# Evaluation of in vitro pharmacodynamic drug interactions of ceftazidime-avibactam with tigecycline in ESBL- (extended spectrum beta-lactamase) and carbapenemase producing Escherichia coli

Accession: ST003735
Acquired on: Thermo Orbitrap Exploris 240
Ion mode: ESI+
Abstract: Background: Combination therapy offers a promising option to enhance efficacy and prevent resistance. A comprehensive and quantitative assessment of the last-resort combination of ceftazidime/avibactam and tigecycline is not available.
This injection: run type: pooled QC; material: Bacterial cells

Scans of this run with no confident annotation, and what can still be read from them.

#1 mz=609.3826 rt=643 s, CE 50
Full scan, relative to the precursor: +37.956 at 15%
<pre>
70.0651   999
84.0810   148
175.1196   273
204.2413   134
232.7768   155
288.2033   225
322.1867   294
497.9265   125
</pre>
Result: Small ions: 84.0810 C5H10N+, 70.0651 C4H8N+. Often a marker: 70.0651 (proline immonium); isomers are possible.

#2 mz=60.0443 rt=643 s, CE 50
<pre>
41.2242   17
41.4626   17
42.0338   225 [C2H4N+ (H2O lost)]
42.5723   16
43.0178   263 [C2H3O+ (NH3 lost)]
53.1907   17
56.0912   19
60.0443   999 [precursor]
</pre>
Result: The ion is C2H6NO+. Likely class: Carboximidic acids and derivatives. Possibly formed in the source.

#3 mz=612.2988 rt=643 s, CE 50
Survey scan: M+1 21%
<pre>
70.0650   999 [C4H8N+]
86.0601   400 [C4H8NO+]
127.0866   215 [C6H11N2O+]
136.0621   67 [C5H6N5+]
143.0818   134 [C6H11N2O2+]
155.0815   102 [C7H11N2O2+]
171.0767   240 [C7H11N2O3+]
189.0871   333 [C7H13N2O4+]
286.1408   420 [C13H16N7O+]
345.8291   53
403.9041   55
456.2068   64
497.9127   63
</pre>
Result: Ion formula probably C26H42N7O10+.
